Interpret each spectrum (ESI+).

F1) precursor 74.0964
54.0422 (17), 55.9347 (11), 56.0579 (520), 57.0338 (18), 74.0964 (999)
The ion is C4H12N+. It comes off at 6.0 min.

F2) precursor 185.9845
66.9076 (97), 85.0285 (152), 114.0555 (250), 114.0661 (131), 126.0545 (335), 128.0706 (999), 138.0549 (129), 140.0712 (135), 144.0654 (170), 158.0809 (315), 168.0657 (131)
Probably not a sample metabolite as such: iron adduct ion, FeC5H8NO3+. A better scan would help confirm this. It comes off at 6.0 min.

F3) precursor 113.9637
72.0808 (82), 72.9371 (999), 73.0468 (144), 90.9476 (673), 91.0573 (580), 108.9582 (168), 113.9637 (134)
Probably not a sample metabolite as such: iron adduct ion, FeC2H4NO+. It comes off at 6.0 min.

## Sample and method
Organism or sample type: Homo sapiens
Extract: wet
Treatment: vegan diet
Method: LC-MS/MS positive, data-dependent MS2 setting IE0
Material: stool
Project: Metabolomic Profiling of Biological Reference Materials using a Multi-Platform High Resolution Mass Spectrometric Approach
